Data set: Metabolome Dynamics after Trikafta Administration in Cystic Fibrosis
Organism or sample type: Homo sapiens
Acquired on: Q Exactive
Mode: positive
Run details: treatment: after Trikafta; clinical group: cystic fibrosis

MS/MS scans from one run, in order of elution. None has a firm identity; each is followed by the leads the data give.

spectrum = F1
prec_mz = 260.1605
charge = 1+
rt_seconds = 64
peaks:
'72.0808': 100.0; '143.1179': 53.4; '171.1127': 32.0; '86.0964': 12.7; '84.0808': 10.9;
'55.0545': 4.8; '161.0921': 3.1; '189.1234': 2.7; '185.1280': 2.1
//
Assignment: Likely Val-Ala-Ala, CC(NC(=O)C(C)NC(=O)C(N)C(C)C)C(=O)O or a close isomer (C11H21N3O4, [M+H]+). Class: Polypeptides.
Peak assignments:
  55.0545 = C4H7+
  72.0808 = C4H10N+
  84.0808 = C5H10N+
  86.0964 = C5H12N+
  143.1179 = C7H15N2O+
  171.1127 = C8H15N2O2+ (C3H7NO2 lost)
Possible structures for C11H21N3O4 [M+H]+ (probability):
  Val-Ala-Ala, CC(NC(=O)C(C)NC(=O)C(N)C(C)C)C(=O)O (0.70)
  something else (0.30)

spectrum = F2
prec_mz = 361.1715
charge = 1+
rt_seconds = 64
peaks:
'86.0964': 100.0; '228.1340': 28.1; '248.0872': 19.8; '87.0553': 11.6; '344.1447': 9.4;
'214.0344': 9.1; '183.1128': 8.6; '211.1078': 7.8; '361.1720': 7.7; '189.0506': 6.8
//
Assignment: Likely formula C14H24N4O7 ([M+H]+, ion C14H25N4O7+). Class: Polypeptides.
Peak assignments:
  86.0964 = C5H12N+
  87.0553 = C3H7N2O+
  183.1128 = C9H15N2O2+
  189.0506 = C6H9N2O5+
  211.1078 = C10H15N2O3+
  214.0344 = C8H8NO6+
  228.1340 = C10H18N3O3+
  248.0872 = C8H14N3O6+
  344.1447 = C14H22N3O7+ (NH3 lost)
  361.1720 = C14H25N4O7+ (precursor)
Possible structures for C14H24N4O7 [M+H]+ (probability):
  Leu-Asn-Asp, CC(C)CC(N)C(=O)NC(CC(N)=O)C(=O)NC(CC(=O)O)C(=O)O (0.11)
  Ile-Asn-Asp, CCC(C)C(N)C(=O)NC(CC(N)=O)C(=O)NC(CC(=O)O)C(=O)O (0.06)
  something else (0.83)

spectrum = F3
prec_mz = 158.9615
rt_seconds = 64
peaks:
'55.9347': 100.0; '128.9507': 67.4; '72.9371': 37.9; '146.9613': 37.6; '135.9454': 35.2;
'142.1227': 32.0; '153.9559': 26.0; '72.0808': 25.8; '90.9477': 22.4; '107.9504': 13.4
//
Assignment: Likely inorganic or metal-containing ion.

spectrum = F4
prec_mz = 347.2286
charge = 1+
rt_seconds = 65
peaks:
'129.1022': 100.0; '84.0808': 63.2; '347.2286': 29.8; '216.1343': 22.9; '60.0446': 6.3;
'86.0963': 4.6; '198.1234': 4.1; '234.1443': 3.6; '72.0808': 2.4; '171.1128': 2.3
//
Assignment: Tentatively isoleucylseryllysine, CCC(C)C(N)C(=O)NC(CO)C(=O)NC(CCCCN)C(=O)O or a related isomer (C15H30N4O5, [M+H]+). Class: Polypeptides.
Peak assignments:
  60.0446 = C2H6NO+
  84.0808 = C5H10N+
  86.0963 = C5H12N+
  129.1022 = C6H13N2O+
  198.1234 = C9H16N3O2+
  216.1343 = C9H18N3O3+
  347.2286 = C15H31N4O5+ (precursor)
Possible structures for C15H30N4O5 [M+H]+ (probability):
  isoleucylseryllysine, CCC(C)C(N)C(=O)NC(CO)C(=O)NC(CCCCN)C(=O)O (0.22)
  Leu-Ser-Lys, CC(C)CC(N)C(=O)NC(CO)C(=O)NC(CCCCN)C(=O)O (0.03)
  something else (0.75)

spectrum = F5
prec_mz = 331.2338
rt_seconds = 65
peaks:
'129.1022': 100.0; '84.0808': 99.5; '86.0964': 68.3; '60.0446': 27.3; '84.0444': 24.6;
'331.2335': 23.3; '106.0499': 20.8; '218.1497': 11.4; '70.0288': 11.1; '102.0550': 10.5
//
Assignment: Tentatively Lys-Ala-Leu, CC(C)CC(NC(=O)C(C)NC(=O)C(N)CCCCN)C(=O)O or a related isomer (C15H30N4O4, [M+H]+). Class: Polypeptides.
Peak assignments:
  60.0446 = C2H6NO+
  70.0288 = C3H4NO+
  84.0444 = C4H6NO+
  84.0808 = C5H10N+
  86.0964 = C5H12N+
  102.0550 = C4H8NO2+
  106.0499 = C3H8NO3+
  129.1022 = C6H13N2O+
  218.1497 = C9H20N3O3+
  331.2335 = C15H31N4O4+ (precursor)
Possible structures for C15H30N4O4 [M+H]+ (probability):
  Lys-Ala-Ile, CCC(C)C(NC(=O)C(C)NC(=O)C(N)CCCCN)C(=O)O (0.30)
  Lys-Ala-Leu, CC(C)CC(NC(=O)C(C)NC(=O)C(N)CCCCN)C(=O)O (0.12)
  Lys-Ile-Ala, CCC(C)C(NC(=O)C(N)CCCCN)C(=O)NC(C)C(=O)O (0.05)
  something else (0.53)

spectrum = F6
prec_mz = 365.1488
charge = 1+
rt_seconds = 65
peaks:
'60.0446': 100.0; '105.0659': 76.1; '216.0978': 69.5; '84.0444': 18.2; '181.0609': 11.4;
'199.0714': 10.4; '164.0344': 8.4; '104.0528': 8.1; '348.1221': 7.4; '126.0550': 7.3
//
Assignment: Tentatively Ser-Gln-Met, CSCCC(NC(=O)C(CCC(N)=O)NC(=O)C(N)CO)C(=O)O or a related isomer (C13H24N4O6S, [M+H]+). Class: Polypeptides.
Peak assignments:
  60.0446 = C2H6NO+
  84.0444 = C4H6NO+
  104.0528 = C4H10NS+
  105.0659 = C3H9N2O2+
  126.0550 = C6H8NO2+
  164.0344 = C8H6NO3+
  181.0609 = C8H9N2O3+
  199.0714 = C8H11N2O4+
  216.0978 = C8H14N3O4+
  348.1221 = C13H22N3O6S+ (NH3 lost)
Possible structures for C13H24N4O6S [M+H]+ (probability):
  Ser-Gln-Met, CSCCC(NC(=O)C(CCC(N)=O)NC(=O)C(N)CO)C(=O)O (0.68)
  something else (0.32)

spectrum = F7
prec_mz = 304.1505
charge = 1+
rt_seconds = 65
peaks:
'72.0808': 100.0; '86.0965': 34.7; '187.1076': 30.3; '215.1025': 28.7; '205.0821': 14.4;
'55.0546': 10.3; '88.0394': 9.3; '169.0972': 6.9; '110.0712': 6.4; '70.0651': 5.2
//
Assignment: Likely formula C12H21N3O6 ([M+H]+, ion C12H22N3O6+). Class: Polypeptides.
Peak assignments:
  55.0546 = C4H7+
  70.0651 = C4H8N+
  72.0808 = C4H10N+
  86.0965 = C5H12N+
  88.0394 = C3H6NO2+
  110.0712 = C5H8N3+
  169.0972 = C8H13N2O2+
  187.1076 = C8H15N2O3+
  205.0821 = C7H13N2O5+ (C5H9NO lost)
  215.1025 = C9H15N2O4+ (C3H7NO2 lost)
Possible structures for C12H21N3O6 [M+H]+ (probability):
  Val-Asp-Ala, CC(NC(=O)C(CC(=O)O)NC(=O)C(N)C(C)C)C(=O)O (0.30)
  something else (0.70)

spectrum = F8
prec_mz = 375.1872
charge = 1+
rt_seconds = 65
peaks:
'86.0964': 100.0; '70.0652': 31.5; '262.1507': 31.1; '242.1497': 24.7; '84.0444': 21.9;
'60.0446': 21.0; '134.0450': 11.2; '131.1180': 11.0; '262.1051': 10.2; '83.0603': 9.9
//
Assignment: Likely formula C15H26N4O7 ([M+H]+, ion C15H27N4O7+). This scan alone may not settle the call.
Peak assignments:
  60.0446 = C2H6NO+
  70.0652 = C4H8N+
  83.0603 = C4H7N2+
  84.0444 = C4H6NO+
  86.0964 = C5H12N+
  131.1180 = C6H15N2O+
  134.0450 = C4H8NO4+
  242.1497 = C11H20N3O3+

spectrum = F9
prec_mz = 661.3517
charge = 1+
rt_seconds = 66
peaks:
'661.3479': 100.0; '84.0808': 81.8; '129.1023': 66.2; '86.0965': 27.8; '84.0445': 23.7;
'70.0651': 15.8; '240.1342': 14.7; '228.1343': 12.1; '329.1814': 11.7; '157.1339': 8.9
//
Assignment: Best ion formula, uncertain: C27H49N8O11+.
Peak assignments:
  70.0651 = C4H8N+
  84.0445 = C4H6NO+
  84.0808 = C5H10N+
  86.0965 = C5H12N+
  129.1023 = C6H13N2O+
  157.1339 = C8H17N2O+
  228.1343 = C10H18N3O3+
  240.1342 = C11H18N3O3+
  661.3479 = C27H49N8O11+ (precursor)

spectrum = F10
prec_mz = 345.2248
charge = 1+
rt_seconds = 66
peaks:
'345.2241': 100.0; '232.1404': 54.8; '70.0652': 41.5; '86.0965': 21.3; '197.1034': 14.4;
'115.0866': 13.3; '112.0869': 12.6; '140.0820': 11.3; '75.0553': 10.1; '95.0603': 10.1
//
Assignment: Tentatively Gly-Arg-Ile, CCC(C)C(NC(=O)C(CCCN=C(N)N)NC(=O)CN)C(=O)O or a related isomer (C14H28N6O4, [M+H]+). Class: Polypeptides.
Peak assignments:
  70.0652 = C4H8N+
  75.0553 = C2H7N2O+
  86.0965 = C5H12N+
  95.0603 = C5H7N2+
  112.0869 = C5H10N3+
  115.0866 = C5H11N2O+
  140.0820 = C6H10N3O+
  197.1034 = C8H13N4O2+
  232.1404 = C8H18N5O3+
  345.2241 = C14H29N6O4+ (precursor)

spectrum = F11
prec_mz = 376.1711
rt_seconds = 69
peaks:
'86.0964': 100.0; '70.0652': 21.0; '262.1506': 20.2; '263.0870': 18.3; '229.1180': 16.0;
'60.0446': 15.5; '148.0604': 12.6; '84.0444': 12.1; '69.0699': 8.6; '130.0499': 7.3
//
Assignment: Tentatively Ile-Asp-Glu, CCC(C)C(N)C(=O)NC(CC(=O)O)C(=O)NC(CCC(=O)O)C(=O)O or a related isomer (C15H25N3O8, [M+H]+). Class: Polypeptides.
Peak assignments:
  60.0446 = C2H6NO+
  69.0699 = C5H9+
  70.0652 = C4H8N+
  84.0444 = C4H6NO+
  86.0964 = C5H12N+
  130.0499 = C5H8NO3+
  148.0604 = C5H10NO4+
  229.1180 = C10H17N2O4+
  263.0870 = C9H15N2O7+
Possible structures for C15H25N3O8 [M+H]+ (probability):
  Ile-Asp-Glu, CCC(C)C(N)C(=O)NC(CC(=O)O)C(=O)NC(CCC(=O)O)C(=O)O (0.38)
  Leu-Asp-Glu, CC(C)CC(N)C(=O)NC(CC(=O)O)C(=O)NC(CCC(=O)O)C(=O)O (0.05)
  something else (0.57)

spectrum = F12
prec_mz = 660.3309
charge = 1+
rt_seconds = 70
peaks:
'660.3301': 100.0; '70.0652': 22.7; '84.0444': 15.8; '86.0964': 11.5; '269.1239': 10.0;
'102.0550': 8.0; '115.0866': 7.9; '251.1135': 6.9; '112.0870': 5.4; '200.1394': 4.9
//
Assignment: Fragments with one fitting formula: 115.0866 C5H11N2O+, 112.0870 C5H10N3+, 102.0550 C4H8NO2+, 86.0964 C5H12N+, 84.0444 C4H6NO+, 70.0652 C4H8N+. Commonly read as 86.0964 (leucine or isoleucine immonium), 84.0444 (glutamate or glutamine fragment), 70.0652 (proline immonium), though other structures fit. Tentative formulas, best first: C28H51N3NaO13+ 0.09.

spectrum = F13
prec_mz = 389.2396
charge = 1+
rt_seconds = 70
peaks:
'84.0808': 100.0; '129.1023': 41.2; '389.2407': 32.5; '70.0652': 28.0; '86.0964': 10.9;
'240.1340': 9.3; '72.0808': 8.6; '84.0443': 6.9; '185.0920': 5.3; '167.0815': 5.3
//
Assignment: Likely formula C17H32N4O6 ([M+H]+, ion C17H33N4O6+).
Peak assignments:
  70.0652 = C4H8N+
  72.0808 = C4H10N+
  84.0443 = C4H6NO+
  84.0808 = C5H10N+
  86.0964 = C5H12N+
  129.1023 = C6H13N2O+
  167.0815 = C8H11N2O2+
  185.0920 = C8H13N2O3+
  240.1340 = C11H18N3O3+
  389.2407 = C17H33N4O6+ (precursor)
Possible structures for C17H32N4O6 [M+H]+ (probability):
  Lys-Glu-Ile, CCC(C)C(NC(=O)C(CCC(=O)O)NC(=O)C(N)CCCCN)C(=O)O (0.08)
  Lys-Glu-Leu, CC(C)CC(NC(=O)C(CCC(=O)O)NC(=O)C(N)CCCCN)C(=O)O (0.08)
  something else (0.84)

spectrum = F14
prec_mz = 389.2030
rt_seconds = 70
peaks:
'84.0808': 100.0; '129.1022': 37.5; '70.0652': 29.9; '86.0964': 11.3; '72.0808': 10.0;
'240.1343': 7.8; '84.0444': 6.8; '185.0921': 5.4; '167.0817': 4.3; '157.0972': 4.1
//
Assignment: Best ion formula, uncertain: C16H29N4O7+.
Peak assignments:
  70.0652 = C4H8N+
  72.0808 = C4H10N+
  84.0444 = C4H6NO+
  84.0808 = C5H10N+
  86.0964 = C5H12N+
  129.1022 = C6H13N2O+
  157.0972 = C7H13N2O2+
  167.0817 = C8H11N2O2+
  185.0921 = C8H13N2O3+
  240.1343 = C11H18N3O3+

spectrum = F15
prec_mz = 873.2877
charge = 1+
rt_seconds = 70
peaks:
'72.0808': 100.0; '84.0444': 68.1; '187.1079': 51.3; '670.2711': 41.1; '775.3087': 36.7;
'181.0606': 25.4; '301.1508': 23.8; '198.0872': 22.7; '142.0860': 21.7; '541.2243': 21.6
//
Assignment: Precursor loses H3PO4 to 775.3087. Fragments with one fitting formula: 142.0860 C7H12NO2+, 84.0444 C4H6NO+, 72.0808 C4H10N+. Commonly read as 84.0444 (glutamate or glutamine fragment), though other structures fit.

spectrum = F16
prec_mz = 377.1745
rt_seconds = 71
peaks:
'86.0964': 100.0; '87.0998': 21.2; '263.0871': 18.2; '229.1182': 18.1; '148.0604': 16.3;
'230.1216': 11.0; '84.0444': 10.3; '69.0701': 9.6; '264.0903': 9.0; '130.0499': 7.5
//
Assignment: Likely formula C15H25N3O8 ([M+H]+, ion C15H26N3O8+). The selected precursor is its M+1 isotope peak.

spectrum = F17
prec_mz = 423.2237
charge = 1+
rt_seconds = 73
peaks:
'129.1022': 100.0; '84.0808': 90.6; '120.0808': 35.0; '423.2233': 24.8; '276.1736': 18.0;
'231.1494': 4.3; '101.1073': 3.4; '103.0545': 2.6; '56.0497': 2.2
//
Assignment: Tentatively Lys-Phe-Glu, NCCCCC(N)C(=O)NC(Cc1ccccc1)C(=O)NC(CCC(=O)O)C(=O)O or a related isomer (C20H30N4O6, [M+H]+). Class: Polypeptides.
Peak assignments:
  84.0808 = C5H10N+
  120.0808 = C8H10N+
  129.1022 = C6H13N2O+
  231.1494 = C14H19N2O+
  423.2233 = C20H31N4O6+ (precursor)
Possible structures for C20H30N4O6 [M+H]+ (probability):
  Lys-Phe-Glu, NCCCCC(N)C(=O)NC(Cc1ccccc1)C(=O)NC(CCC(=O)O)C(=O)O (0.68)
  something else (0.32)

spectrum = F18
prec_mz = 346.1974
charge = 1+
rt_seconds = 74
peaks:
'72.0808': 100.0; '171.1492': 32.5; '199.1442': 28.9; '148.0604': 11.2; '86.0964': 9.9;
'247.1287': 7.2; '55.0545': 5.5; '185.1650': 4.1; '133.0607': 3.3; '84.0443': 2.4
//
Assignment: Tentatively Val-Val-Glu, CC(C)C(N)C(=O)NC(C(=O)NC(CCC(=O)O)C(=O)O)C(C)C or a related isomer (C15H27N3O6, [M+H]+). Class: Polypeptides.
Peak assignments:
  55.0545 = C4H7+
  72.0808 = C4H10N+
  86.0964 = C5H12N+
  148.0604 = C5H10NO4+
  171.1492 = C9H19N2O+
  185.1650 = C10H21N2O+
  199.1442 = C10H19N2O2+
  247.1287 = C10H19N2O5+ (C5H9NO lost)
Possible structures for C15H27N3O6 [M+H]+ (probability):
  Val-Val-Glu, CC(C)C(N)C(=O)NC(C(=O)NC(CCC(=O)O)C(=O)O)C(C)C (0.65)
  something else (0.35)

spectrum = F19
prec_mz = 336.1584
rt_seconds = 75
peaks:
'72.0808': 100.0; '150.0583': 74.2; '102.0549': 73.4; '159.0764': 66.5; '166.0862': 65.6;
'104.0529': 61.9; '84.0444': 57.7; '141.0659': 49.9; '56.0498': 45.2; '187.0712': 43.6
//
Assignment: Tentatively Val-Met-Ser, CSCCC(NC(=O)C(N)C(C)C)C(=O)NC(CO)C(=O)O or a related isomer (C13H25N3O5S, [M+H]+).
Peak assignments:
  56.0498 = C3H6N+
  72.0808 = C4H10N+
  84.0444 = C4H6NO+
  102.0549 = C4H8NO2+
  104.0529 = C4H10NS+
  141.0659 = C6H9N2O2+
  150.0583 = C5H12NO2S+
  159.0764 = C6H11N2O3+
  166.0862 = C9H12NO2+
  187.0712 = C7H11N2O4+
Possible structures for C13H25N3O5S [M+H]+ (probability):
  Val-Met-Ser, CSCCC(NC(=O)C(N)C(C)C)C(=O)NC(CO)C(=O)O (0.32)
  Val-Ser-Met, CSCCC(NC(=O)C(CO)NC(=O)C(N)C(C)C)C(=O)O (0.04)
  something else (0.64)

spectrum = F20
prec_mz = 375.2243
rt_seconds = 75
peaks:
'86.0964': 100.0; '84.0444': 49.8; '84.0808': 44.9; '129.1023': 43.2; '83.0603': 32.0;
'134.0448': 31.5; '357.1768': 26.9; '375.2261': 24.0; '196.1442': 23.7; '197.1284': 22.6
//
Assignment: Best ion formula, uncertain: C16H31N4O6+.
Peak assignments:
  83.0603 = C4H7N2+
  84.0444 = C4H6NO+
  84.0808 = C5H10N+
  86.0964 = C5H12N+
  129.1023 = C6H13N2O+
  134.0448 = C4H8NO4+
  196.1442 = C10H18N3O+
  197.1284 = C10H17N2O2+
  375.2261 = C16H31N4O6+ (precursor)
Possible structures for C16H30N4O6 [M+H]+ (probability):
  Lys-Asp-Ile, CCC(C)C(NC(=O)C(CC(=O)O)NC(=O)C(N)CCCCN)C(=O)O (0.21)
  Lys-Ile-Asp, CCC(C)C(NC(=O)C(N)CCCCN)C(=O)NC(CC(=O)O)C(=O)O (0.09)
  isoleucylaspartyllysine, CCC(C)C(N)C(=O)NC(CC(=O)O)C(=O)NC(CCCCN)C(=O)O (0.05)
  something else (0.65)

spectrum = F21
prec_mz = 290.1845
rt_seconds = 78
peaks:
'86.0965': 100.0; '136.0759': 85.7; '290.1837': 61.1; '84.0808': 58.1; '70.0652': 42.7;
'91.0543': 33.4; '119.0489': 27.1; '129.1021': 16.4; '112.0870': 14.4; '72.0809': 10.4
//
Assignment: Fragments with one fitting formula: 136.0759 C8H10NO+, 129.1021 C6H13N2O+, 112.0870 C5H10N3+, 91.0543 C7H7+, 86.0965 C5H12N+, 84.0808 C5H10N+, 72.0809 C4H10N+, 70.0652 C4H8N+. Commonly read as 136.0759 (tyrosine immonium), 91.0543 (benzyl or tropylium), 86.0965 (leucine or isoleucine immonium), though other structures fit.

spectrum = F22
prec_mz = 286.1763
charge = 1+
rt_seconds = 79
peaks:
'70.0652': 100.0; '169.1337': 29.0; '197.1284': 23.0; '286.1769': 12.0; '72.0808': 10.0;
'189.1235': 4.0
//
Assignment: Tentatively Pro-Val-Ala, CC(NC(=O)C(NC(=O)C1CCCN1)C(C)C)C(=O)O or a related isomer (C13H23N3O4, [M+H]+). Class: Carboxylic acids and derivatives.
Peak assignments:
  70.0652 = C4H8N+
  72.0808 = C4H10N+
  169.1337 = C9H17N2O+
  197.1284 = C10H17N2O2+ (C3H7NO2 lost)
  286.1769 = C13H24N3O4+ (precursor)
Possible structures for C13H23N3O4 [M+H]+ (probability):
  Pro-Val-Ala, CC(NC(=O)C(NC(=O)C1CCCN1)C(C)C)C(=O)O (0.69)
  something else (0.31)

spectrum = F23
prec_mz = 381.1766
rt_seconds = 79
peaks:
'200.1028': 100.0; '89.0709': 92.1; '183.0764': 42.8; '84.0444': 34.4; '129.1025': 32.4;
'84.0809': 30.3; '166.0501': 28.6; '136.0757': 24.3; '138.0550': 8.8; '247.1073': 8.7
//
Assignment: Tentatively Ala-Gln-Tyr, CC(N)C(=O)NC(CCC(N)=O)C(=O)NC(Cc1ccc(O)cc1)C(=O)O or a related isomer (C17H24N4O6, [M+H]+). Class: Polypeptides.
Peak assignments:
  84.0444 = C4H6NO+
  84.0809 = C5H10N+
  89.0709 = C3H9N2O+
  129.1025 = C6H13N2O+
  136.0757 = C8H10NO+
  138.0550 = C7H8NO2+
  166.0501 = C8H8NO3+
  183.0764 = C8H11N2O3+
  200.1028 = C8H14N3O3+
  247.1073 = C13H15N2O3+
Possible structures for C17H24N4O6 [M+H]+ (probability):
  Ala-Gln-Tyr, CC(N)C(=O)NC(CCC(N)=O)C(=O)NC(Cc1ccc(O)cc1)C(=O)O (0.66)
  something else (0.34)

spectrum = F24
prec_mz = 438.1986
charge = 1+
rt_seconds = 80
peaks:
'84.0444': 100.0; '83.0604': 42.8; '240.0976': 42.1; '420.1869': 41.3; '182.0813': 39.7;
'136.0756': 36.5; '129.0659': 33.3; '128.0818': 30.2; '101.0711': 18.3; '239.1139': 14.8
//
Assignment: Tentatively NC(=O)CCC(N)C(=O)NC(CCC(N)=O)C(=O)NC(Cc1ccc(O)cc1)C(=O)O or a related isomer (C19H27N5O7, [M+H]+).
Peak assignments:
  83.0604 = C4H7N2+
  84.0444 = C4H6NO+
  101.0711 = C4H9N2O+
  128.0818 = C5H10N3O+
  129.0659 = C5H9N2O2+
  136.0756 = C8H10NO+
  182.0813 = C9H12NO3+
  239.1139 = C10H15N4O3+
  240.0976 = C10H14N3O4+
  420.1869 = C19H26N5O6+ (H2O lost)
Possible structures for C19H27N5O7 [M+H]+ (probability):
  NC(=O)CCC(N)C(=O)NC(CCC(N)=O)C(=O)NC(Cc1ccc(O)cc1)C(=O)O (0.64)
  something else (0.36)

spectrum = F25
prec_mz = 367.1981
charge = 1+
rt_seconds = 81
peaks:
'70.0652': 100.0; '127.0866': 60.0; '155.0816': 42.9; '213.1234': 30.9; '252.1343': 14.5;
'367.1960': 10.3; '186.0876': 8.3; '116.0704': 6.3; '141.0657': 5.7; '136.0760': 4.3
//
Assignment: Tentatively NCC(=O)N1CCCC1C(=O)N1CCCC1C(=O)N1CCCC1C(=O)O or a related isomer (C17H26N4O5, [M+H]+). Class: Polypeptides.
Peak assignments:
  70.0652 = C4H8N+
  116.0704 = C5H10NO2+
  127.0866 = C6H11N2O+
  136.0760 = C8H10NO+
  141.0657 = C6H9N2O2+
  155.0816 = C7H11N2O2+
  186.0876 = C7H12N3O3+
  213.1234 = C10H17N2O3+
  252.1343 = C12H18N3O3+
  367.1960 = C17H27N4O5+ (precursor)
Possible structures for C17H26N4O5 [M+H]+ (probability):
  NCC(=O)N1CCCC1C(=O)N1CCCC1C(=O)N1CCCC1C(=O)O (0.64)
  something else (0.36)

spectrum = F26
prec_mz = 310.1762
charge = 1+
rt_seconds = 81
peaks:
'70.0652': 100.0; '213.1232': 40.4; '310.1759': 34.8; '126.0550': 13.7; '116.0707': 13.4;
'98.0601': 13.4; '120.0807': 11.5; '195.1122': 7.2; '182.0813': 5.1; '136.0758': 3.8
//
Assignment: Likely Pro-Pro-Pro, O=C(O)C1CCCN1C(=O)C1CCCN1C(=O)C1CCCN1 or a close isomer (C15H23N3O4, [M+H]+). Class: Polypeptides.
Peak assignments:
  70.0652 = C4H8N+
  98.0601 = C5H8NO+
  116.0707 = C5H10NO2+
  120.0807 = C8H10N+
  126.0550 = C6H8NO2+
  182.0813 = C9H12NO3+
  195.1122 = C10H15N2O2+
  213.1232 = C10H17N2O3+ (C5H7NO lost)
  310.1759 = C15H24N3O4+ (precursor)
Possible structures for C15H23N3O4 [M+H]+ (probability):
  Pro-Pro-Pro, O=C(O)C1CCCN1C(=O)C1CCCN1C(=O)C1CCCN1 (0.78)
  something else (0.22)

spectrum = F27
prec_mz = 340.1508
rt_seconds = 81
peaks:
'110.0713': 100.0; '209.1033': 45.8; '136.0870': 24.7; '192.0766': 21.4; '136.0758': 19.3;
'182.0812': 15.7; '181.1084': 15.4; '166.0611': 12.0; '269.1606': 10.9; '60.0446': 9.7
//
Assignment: Tentatively Ala-Ser-Tyr, CC(N)C(=O)NC(CO)C(=O)NC(Cc1ccc(O)cc1)C(=O)O or a related isomer (C15H21N3O6, [M+H]+).
Peak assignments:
  60.0446 = C2H6NO+
  110.0713 = C5H8N3+
  136.0758 = C8H10NO+
  136.0870 = C7H10N3+
  166.0611 = C7H8N3O2+
  182.0812 = C9H12NO3+
  192.0766 = C9H10N3O2+
Possible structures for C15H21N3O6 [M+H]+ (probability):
  Ala-Ser-Tyr, CC(N)C(=O)NC(CO)C(=O)NC(Cc1ccc(O)cc1)C(=O)O (0.33)
  something else (0.67)

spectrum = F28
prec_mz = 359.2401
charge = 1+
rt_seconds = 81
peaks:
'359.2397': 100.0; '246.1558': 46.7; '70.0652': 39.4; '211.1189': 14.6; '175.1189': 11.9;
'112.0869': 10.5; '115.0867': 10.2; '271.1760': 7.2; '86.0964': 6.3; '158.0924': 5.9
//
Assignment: Tentatively alanylisoleucylarginine, CCC(C)C(NC(=O)C(C)N)C(=O)NC(CCCN=C(N)N)C(=O)O or a related isomer (C15H30N6O4, [M+H]+).
Peak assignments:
  70.0652 = C4H8N+
  86.0964 = C5H12N+
  112.0869 = C5H10N3+
  115.0867 = C5H11N2O+
  158.0924 = C6H12N3O2+
  175.1189 = C6H15N4O2+
  211.1189 = C9H15N4O2+
  246.1558 = C9H20N5O3+
  271.1760 = C12H23N4O3+ (C3H8N2O lost)
  359.2397 = C15H31N6O4+ (precursor)

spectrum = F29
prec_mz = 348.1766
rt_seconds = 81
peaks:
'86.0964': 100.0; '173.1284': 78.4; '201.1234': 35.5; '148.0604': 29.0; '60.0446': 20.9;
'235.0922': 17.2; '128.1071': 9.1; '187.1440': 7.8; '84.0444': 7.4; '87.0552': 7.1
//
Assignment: Likely formula C14H25N3O7 ([M+H]+, ion C14H26N3O7+). Class: Polypeptides.
Peak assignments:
  60.0446 = C2H6NO+
  84.0444 = C4H6NO+
  86.0964 = C5H12N+
  87.0552 = C3H7N2O+
  128.1071 = C7H14NO+
  148.0604 = C5H10NO4+
  173.1284 = C8H17N2O2+
  187.1440 = C9H19N2O2+
  201.1234 = C9H17N2O3+
  235.0922 = C8H15N2O6+
Possible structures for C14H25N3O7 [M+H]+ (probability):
  Leu-Ser-Glu, CC(C)CC(N)C(=O)NC(CO)C(=O)NC(CCC(=O)O)C(=O)O (0.17)
  something else (0.83)

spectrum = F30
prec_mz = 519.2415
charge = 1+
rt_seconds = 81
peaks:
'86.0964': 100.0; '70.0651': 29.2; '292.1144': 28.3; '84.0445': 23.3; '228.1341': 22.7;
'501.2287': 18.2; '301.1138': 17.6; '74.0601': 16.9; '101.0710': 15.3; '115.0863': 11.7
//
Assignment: Best ion formula, uncertain: C20H35N6O10+.
Peak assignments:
  70.0651 = C4H8N+
  74.0601 = C3H8NO+
  84.0445 = C4H6NO+
  86.0964 = C5H12N+
  101.0710 = C4H9N2O+
  115.0863 = C5H11N2O+
  228.1341 = C10H18N3O3+
  292.1144 = C10H18N3O7+

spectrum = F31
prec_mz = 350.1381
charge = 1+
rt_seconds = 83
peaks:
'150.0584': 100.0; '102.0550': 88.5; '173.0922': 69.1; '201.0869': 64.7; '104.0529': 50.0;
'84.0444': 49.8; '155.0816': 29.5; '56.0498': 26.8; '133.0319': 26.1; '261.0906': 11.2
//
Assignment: Tentatively Glu-Ala-Met, CSCCC(NC(=O)C(C)NC(=O)C(N)CCC(=O)O)C(=O)O or a related isomer (C13H23N3O6S, [M+H]+). Class: Polypeptides.
Peak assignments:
  56.0498 = C3H6N+
  84.0444 = C4H6NO+
  102.0550 = C4H8NO2+
  104.0529 = C4H10NS+
  133.0319 = C5H9O2S+
  150.0584 = C5H12NO2S+
  155.0816 = C7H11N2O2+
  173.0922 = C7H13N2O3+
  201.0869 = C8H13N2O4+
  261.0906 = C10H17N2O4S+ (C3H7NO2 lost)
Possible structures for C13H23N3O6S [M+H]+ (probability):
  Glu-Ala-Met, CSCCC(NC(=O)C(C)NC(=O)C(N)CCC(=O)O)C(=O)O (0.63)
  something else (0.37)

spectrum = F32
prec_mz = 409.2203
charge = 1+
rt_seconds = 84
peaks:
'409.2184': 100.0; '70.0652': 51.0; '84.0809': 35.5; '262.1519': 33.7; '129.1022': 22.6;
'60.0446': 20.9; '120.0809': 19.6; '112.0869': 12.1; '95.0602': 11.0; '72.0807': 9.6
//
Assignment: Tentatively Arg-Ser-Phe, NC(N)=NCCCC(N)C(=O)NC(CO)C(=O)NC(Cc1ccccc1)C(=O)O or a related isomer (C18H28N6O5, [M+H]+).
Peak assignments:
  60.0446 = C2H6NO+
  70.0652 = C4H8N+
  72.0807 = C4H10N+
  84.0809 = C5H10N+
  95.0602 = C5H7N2+
  112.0869 = C5H10N3+
  120.0809 = C8H10N+
  129.1022 = C6H13N2O+
  409.2184 = C18H29N6O5+ (precursor)
Possible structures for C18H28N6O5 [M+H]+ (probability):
  Arg-Ser-Phe, NC(N)=NCCCC(N)C(=O)NC(CO)C(=O)NC(Cc1ccccc1)C(=O)O (0.59)
  something else (0.41)

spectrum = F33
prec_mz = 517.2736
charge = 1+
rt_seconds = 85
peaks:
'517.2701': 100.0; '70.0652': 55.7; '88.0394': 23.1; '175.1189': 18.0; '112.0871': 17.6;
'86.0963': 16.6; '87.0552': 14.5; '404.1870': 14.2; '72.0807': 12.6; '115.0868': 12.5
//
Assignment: Fragments with one fitting formula: 115.0868 C5H11N2O+, 112.0871 C5H10N3+, 88.0394 C3H6NO2+, 87.0552 C3H7N2O+, 86.0963 C5H12N+, 72.0807 C4H10N+, 70.0652 C4H8N+. Commonly read as 70.0652 (proline immonium), though other structures fit.

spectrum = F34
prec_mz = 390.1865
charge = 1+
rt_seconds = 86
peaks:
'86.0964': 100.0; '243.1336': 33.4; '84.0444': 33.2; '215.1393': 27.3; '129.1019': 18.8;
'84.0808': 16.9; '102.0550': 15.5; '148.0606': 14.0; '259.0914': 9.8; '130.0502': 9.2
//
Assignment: Tentatively Leu-Glu-Glu, CC(C)CC(N)C(=O)NC(CCC(=O)O)C(=O)NC(CCC(=O)O)C(=O)O or a related isomer (C16H27N3O8, [M+H]+). Class: Polypeptides.
Peak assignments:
  84.0444 = C4H6NO+
  84.0808 = C5H10N+
  86.0964 = C5H12N+
  102.0550 = C4H8NO2+
  129.1019 = C6H13N2O+
  130.0502 = C5H8NO3+
  148.0606 = C5H10NO4+
  215.1393 = C10H19N2O3+
  243.1336 = C11H19N2O4+
Possible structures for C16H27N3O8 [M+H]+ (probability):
  Leu-Glu-Glu, CC(C)CC(N)C(=O)NC(CCC(=O)O)C(=O)NC(CCC(=O)O)C(=O)O (0.40)
  Ile-Glu-Glu, CCC(C)C(N)C(=O)NC(CCC(=O)O)C(=O)NC(CCC(=O)O)C(=O)O (0.06)
  something else (0.54)
